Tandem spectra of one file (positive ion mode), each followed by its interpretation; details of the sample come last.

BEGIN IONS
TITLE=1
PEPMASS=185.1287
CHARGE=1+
70.0658 45 C4H8N+
74.0607 51 C3H8NO+
80.0501 54 C5H6N+
84.0450 78 C4H6NO+
85.0289 52 C4H5O2+
85.0653 49 C5H9O+
86.0970 71 C5H12N+ (C4H5NO2 lost)
87.1002 67
98.0605 343 C5H8NO+ (C4H9NO lost)
102.0554 52 C4H8NO2+ (C5H9N lost)
108.0448 43 C6H6NO+ (C3H11NO lost)
112.0760 79 C6H10NO+ (C3H7NO lost)
113.1158 27
114.0553 35
126.0551 999 C6H8NO2+ (C3H9N lost)
140.0706 264 C7H10NO2+ (C2H7N lost)
141.1105 47
158.0812 66
END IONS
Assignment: Ion C9H17N2O2+, likely [M+H]+ of C9H16N2O2; structure open. (p = 0.72). Eluted at 496 s.

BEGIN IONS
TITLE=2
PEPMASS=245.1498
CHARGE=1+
70.0659 57 C4H8N+
72.0815 94 C4H10N+
80.0501 114 C5H6N+
83.0610 72 C4H7N2+
84.0450 152 C4H6NO+
86.0970 364 C5H12N+
91.0548 353 C7H7+
114.0376 128
130.0653 179 C9H8N+
131.0688 115
142.0323 999
143.0704 77 C7H11O3+
143.0818 154 C6H11N2O2+
144.0656 374 C6H10NO3+
170.0271 211
174.0220 60
175.0868 135 C10H11N2O+ (CH10O3 lost)
203.0818 130
END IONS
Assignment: Ion formula probably C11H21N2O4+. Another ion of the same compound would help confirm this. (p = 0.85). Eluted at 498 s.

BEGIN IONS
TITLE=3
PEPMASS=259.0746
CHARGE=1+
72.0450 34
80.0501 113 C5H6N+
84.0449 75 C4H6NO+
86.0970 115 C5H12N+
97.1016 36
99.0444 19
114.0375 125 C5H8NS+
114.0665 226
114.1280 129
142.0322 999 C6H8NOS+
146.1175 54
168.1382 224
170.0270 220 C7H8NO2S+ (C3H7NO2 lost)
199.0535 46 C8H11N2O2S+ (C2H4O2 lost)
200.1644 62
210.1600 88
227.0485 43 C9H11N2O3S+ (CH4O lost)
259.0780 118 C10H15N2O4S+ (precursor)
END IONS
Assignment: Ion C10H15N2O4S+, likely [M+H]+ of C10H14N2O4S; structure open. Class: Carboxylic acids and derivatives. This scan alone may not settle the call. (p = 0.91). Eluted at 499 s.

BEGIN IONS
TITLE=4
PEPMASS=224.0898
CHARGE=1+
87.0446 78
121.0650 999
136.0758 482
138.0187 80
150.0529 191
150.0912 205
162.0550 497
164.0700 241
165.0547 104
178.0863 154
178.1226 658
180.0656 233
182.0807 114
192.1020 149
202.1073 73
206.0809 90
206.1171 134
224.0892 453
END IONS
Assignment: Losses from the precursor: C2H2O to 182.0807, C2H4O2 to 164.0700. Small ions: 136.0758 C8H10NO+, 87.0446 C4H7O2+. Often a marker: 136.0758 (tyrosine immonium); isomers are possible. Formula: undetermined. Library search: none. Eluted at 506 s.

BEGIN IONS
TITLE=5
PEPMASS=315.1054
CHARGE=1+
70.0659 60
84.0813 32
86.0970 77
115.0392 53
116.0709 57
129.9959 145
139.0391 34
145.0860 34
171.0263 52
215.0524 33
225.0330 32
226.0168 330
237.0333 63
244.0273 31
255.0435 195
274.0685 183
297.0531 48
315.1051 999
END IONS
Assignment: Small ions: 145.0860 C7H13O3+, 139.0391 C7H7O3+, 116.0709 C5H10NO2+, 115.0392 C5H7O3+, 86.0970 C5H12N+, 84.0813 C5H10N+. Often a marker: 86.0970 (leucine or isoleucine immonium); isomers are possible. Formula: undetermined. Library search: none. Eluted at 510 s.

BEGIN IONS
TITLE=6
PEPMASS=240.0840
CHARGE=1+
70.0658 111 C4H8N+
84.0815 102 C5H10N+
126.0914 62 C7H12NO+
136.0758 58 C8H10NO+
141.0159 430 C4H6NaO4+ (C5H9NO lost)
152.0706 134 C8H10NO2+ (CH5NaO3 lost)
162.0545 73 C9H8NO2+ (H7NaO3 lost)
166.0863 154 C9H12NO2+ (H3NaO3 lost)
180.0653 161 C9H10NO3+ (H5NaO2 lost)
180.1011 80
194.0272 224
194.0791 87 C8H13NNaO3+ (CH2O2 lost)
196.0969 118
208.0589 73 C8H11NNaO4+ (CH4O lost)
208.0964 62
212.0920 62
222.0224 115
240.0843 999 C9H15NNaO5+ (precursor)
END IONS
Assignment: Ion formula probably C9H15NNaO5+. Another ion of the same compound would help confirm this. (p = 0.87). Eluted at 520 s.

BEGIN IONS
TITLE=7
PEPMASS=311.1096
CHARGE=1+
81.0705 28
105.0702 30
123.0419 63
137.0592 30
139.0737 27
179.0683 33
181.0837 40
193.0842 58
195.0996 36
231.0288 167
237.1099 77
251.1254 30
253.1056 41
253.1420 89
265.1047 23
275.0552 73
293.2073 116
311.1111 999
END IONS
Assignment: Losses from the precursor: CH2O2 to 265.1047, C2H2O3 to 237.1099, C5H8O4 to 179.0683. Small ions: 105.0702 C8H9+, 81.0705 C6H9+. Formula: undetermined. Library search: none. Eluted at 524 s.

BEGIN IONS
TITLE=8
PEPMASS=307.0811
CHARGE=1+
81.0705 26
91.0548 31
105.0703 34
107.0493 24
163.0731 40
169.0474 36
177.0547 37
203.0338 54 C11H7O4+
217.0380 39
231.0288 960 C12H7O5+ (C3H8O2 lost)
233.0080 70
245.0443 37
249.0394 124 C12H9O6+ (C3H6O lost)
255.0288 28
259.0498 87
273.0393 999 C14H9O6+ (CH6O lost)
291.0498 95 C14H11O7+ (CH4 lost)
291.2170 28
END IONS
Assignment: Ion C15H15O7+, likely [M+H]+ of C15H14O7; structure open. (p = 0.84). Eluted at 528 s.

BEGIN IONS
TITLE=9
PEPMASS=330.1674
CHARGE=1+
70.0659 135 C4H8N+
72.0815 239 C4H10N+
81.0705 171 C6H9+
84.0451 312 C4H6NO+
86.0970 999 C5H12N+
105.0703 153 C8H9+
115.0505 134
121.0651 112 C8H9O+
123.1169 109 C9H15+
130.0500 291 C5H8NO3+
147.0442 490 C9H7O2+
147.0763 160
156.1020 274 C8H14NO2+
160.1118 221 C11H14N+
185.0558 140
202.1070 111 C9H16NO4+
223.0967 164 C12H15O4+
253.1189 376
END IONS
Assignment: Ion formula probably C17H25NNaO4+. (p = 0.58). Eluted at 541 s.

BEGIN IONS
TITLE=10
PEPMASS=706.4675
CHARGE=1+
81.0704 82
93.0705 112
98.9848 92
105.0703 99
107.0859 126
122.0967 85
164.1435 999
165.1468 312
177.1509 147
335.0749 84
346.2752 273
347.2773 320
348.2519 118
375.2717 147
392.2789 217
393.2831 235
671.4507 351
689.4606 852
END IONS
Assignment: Ion C43H64NO7+, likely [M+H]+ of C43H63NO7; structure open. Eluted at 542 s.

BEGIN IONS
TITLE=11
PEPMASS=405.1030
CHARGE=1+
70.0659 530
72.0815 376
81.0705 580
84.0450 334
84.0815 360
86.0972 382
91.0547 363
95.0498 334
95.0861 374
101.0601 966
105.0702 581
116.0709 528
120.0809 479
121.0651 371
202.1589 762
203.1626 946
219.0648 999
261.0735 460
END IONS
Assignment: Small ions: 121.0651 C8H9O+, 120.0809 C8H10N+, 116.0709 C5H10NO2+, 105.0702 C8H9+, 101.0601 C5H9O2+, 95.0861 C7H11+, 95.0498 C6H7O+, 91.0547 C7H7+, 84.0815 C5H10N+, 84.0450 C4H6NO+, 81.0705 C6H9+. Often a marker: 120.0809 (phenylalanine immonium), 91.0547 (benzyl or tropylium), 84.0815 (lysine or pipecolate immonium); isomers are possible. Formula: undetermined. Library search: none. Eluted at 551 s.

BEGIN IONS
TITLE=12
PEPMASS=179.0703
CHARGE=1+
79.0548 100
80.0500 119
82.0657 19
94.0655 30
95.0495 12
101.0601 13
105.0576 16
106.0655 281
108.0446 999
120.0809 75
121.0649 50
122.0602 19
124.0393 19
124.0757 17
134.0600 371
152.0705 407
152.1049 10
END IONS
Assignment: Composition C10H11O3+; not identified further. This scan alone may not settle the call. Some main peaks are unassigned, so the spectrum may be mixed. Eluted at 553 s.

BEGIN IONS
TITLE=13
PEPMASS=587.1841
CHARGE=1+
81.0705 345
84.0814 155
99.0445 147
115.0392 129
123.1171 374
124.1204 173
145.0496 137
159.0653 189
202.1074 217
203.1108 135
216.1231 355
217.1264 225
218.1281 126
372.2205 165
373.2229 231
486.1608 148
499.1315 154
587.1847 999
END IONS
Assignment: Small ions: 123.1171 C9H15+, 115.0392 C5H7O3+, 99.0445 C5H7O2+, 84.0814 C5H10N+, 81.0705 C6H9+. Often a marker: 84.0814 (lysine or pipecolate immonium); isomers are possible. Formula: undetermined. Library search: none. Eluted at 559 s.

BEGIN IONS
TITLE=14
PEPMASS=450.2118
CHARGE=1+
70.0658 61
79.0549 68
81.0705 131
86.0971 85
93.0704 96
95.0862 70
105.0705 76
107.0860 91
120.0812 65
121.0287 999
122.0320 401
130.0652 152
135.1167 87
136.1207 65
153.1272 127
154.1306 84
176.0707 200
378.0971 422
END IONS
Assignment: Small ions: 130.0652 C9H8N+, 120.0812 C8H10N+, 107.0860 C8H11+, 105.0705 C8H9+, 95.0862 C7H11+, 93.0704 C7H9+, 86.0971 C5H12N+, 81.0705 C6H9+, 79.0549 C6H7+. Often a marker: 130.0652 (indole methylene); isomers are possible. Formula: undetermined. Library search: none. Eluted at 570 s.

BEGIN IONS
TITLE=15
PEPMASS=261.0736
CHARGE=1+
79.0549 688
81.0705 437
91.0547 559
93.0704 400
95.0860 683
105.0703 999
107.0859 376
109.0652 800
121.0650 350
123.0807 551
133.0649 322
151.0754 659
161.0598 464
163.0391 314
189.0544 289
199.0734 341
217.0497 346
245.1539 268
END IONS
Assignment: Small ions: 133.0649 C9H9O+, 123.0807 C8H11O+, 121.0650 C8H9O+, 109.0652 C7H9O+, 107.0859 C8H11+, 105.0703 C8H9+, 95.0860 C7H11+, 93.0704 C7H9+, 91.0547 C7H7+, 81.0705 C6H9+, 79.0549 C6H7+. Often a marker: 91.0547 (benzyl or tropylium); isomers are possible. Formula: undetermined. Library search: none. Eluted at 571 s.

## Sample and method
Study organism: Streptomyces
MS platform: Q Exactive
Extract: methanol
Data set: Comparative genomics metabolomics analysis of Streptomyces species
